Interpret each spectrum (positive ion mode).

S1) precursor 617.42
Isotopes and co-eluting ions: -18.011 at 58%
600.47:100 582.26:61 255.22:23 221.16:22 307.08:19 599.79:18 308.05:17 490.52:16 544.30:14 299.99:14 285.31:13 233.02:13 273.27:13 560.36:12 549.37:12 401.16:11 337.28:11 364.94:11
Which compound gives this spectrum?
Best ion formula, uncertain: C40H57O5+. This spectrum alone may not be enough to confirm it. Eluted at 95.7 min. CE 35.

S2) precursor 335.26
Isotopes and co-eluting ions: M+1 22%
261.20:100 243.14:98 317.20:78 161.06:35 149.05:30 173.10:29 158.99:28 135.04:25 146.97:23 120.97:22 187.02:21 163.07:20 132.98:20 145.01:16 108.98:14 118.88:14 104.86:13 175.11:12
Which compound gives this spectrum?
Best ion formula, uncertain: C21H35O3+. This spectrum alone may not be enough to confirm it. Eluted at 96.4 min. CE 35.

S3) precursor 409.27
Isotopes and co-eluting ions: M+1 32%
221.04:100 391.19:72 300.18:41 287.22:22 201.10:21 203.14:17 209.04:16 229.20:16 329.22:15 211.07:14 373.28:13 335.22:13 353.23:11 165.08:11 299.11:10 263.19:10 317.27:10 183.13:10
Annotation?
Best ion formula, uncertain: C27H37O3+. This spectrum alone may not be enough to confirm it. Eluted at 98.2 min. CE 35.

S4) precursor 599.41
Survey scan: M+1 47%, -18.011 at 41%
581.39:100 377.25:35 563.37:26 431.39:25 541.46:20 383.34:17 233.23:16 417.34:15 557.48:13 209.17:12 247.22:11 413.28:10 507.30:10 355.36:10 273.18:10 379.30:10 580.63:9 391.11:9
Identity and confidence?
Best ion formula, uncertain: C40H55O4+. This spectrum alone may not be enough to confirm it. Eluted at 99.3 min. CE 35.

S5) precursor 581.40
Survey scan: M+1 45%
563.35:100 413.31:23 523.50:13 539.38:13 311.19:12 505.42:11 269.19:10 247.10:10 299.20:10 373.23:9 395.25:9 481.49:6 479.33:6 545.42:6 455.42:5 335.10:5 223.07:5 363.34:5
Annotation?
Best ion formula, uncertain: C40H53O3+. This spectrum alone may not be enough to confirm it. Eluted at 99.6 min. CE 35.

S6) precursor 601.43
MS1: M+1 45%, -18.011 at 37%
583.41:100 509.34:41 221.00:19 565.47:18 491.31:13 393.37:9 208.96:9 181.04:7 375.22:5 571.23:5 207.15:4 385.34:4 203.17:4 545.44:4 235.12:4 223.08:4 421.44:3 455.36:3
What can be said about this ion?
Best ion formula, uncertain: C40H57O4+. This spectrum alone may not be enough to confirm it. Eluted at 101.1 min. CE 35.

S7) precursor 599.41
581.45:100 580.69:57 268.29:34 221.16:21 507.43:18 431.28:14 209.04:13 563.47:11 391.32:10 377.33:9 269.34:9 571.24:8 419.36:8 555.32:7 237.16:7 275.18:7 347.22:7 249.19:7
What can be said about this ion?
Best ion formula, uncertain: C40H55O4+. This spectrum alone may not be enough to confirm it. Eluted at 101.1 min. CE 35.

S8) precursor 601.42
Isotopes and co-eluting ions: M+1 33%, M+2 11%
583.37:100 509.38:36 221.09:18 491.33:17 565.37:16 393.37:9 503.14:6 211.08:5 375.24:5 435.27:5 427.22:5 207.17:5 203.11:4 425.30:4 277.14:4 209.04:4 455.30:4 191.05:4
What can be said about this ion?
Best ion formula, uncertain: C40H57O4+. This spectrum alone may not be enough to confirm it. Eluted at 101.5 min. CE 35.

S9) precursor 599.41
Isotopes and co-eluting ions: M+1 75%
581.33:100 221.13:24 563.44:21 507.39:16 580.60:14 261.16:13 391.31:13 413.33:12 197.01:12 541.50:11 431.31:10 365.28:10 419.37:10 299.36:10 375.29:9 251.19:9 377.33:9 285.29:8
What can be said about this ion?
Best ion formula, uncertain: C40H55O4+. This spectrum alone may not be enough to confirm it. Eluted at 101.6 min. CE 35.

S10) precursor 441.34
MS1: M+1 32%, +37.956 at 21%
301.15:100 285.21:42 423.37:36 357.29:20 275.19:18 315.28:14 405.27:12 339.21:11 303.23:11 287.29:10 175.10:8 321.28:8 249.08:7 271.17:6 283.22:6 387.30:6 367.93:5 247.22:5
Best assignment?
Best ion formula, uncertain: C29H45O3+. This spectrum alone may not be enough to confirm it. Eluted at 103.0 min. CE 35.

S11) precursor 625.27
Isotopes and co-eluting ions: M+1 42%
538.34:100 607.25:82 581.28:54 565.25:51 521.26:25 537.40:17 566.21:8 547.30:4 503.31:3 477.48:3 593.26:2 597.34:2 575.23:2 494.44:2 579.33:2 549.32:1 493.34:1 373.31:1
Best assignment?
Best ion formula, uncertain: C35H37N4O7+. This spectrum alone may not be enough to confirm it. Eluted at 103.5 min. CE 35.

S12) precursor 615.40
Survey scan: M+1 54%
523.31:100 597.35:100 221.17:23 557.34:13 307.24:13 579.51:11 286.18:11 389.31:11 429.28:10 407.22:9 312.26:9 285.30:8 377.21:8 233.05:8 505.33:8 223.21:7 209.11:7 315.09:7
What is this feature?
Best ion formula, uncertain: C40H55O5+. This spectrum alone may not be enough to confirm it. Eluted at 103.8 min. CE 35.

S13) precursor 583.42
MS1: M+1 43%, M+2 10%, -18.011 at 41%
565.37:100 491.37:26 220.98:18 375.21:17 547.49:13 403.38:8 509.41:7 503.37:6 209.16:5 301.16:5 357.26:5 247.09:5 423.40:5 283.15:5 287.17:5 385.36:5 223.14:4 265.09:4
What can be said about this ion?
Best ion formula, uncertain: C40H55O3+. This spectrum alone may not be enough to confirm it. Eluted at 104.0 min. CE 35.

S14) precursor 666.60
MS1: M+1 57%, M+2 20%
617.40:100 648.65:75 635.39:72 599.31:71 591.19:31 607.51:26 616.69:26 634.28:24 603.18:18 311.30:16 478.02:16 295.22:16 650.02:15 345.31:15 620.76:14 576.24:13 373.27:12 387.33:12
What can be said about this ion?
Best ion formula, uncertain: C41H80NO5+. This spectrum alone may not be enough to confirm it. Eluted at 105.0 min. CE 35.

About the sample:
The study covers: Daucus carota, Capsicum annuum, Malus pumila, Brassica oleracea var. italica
Mass spectrometer: LTQ-FT (Thermo Fisher Scientific)
Sample metadata: isolate: KDRI2022_SE62_KP013; organism: Spinacia oleracea; tissue: shoot
Study: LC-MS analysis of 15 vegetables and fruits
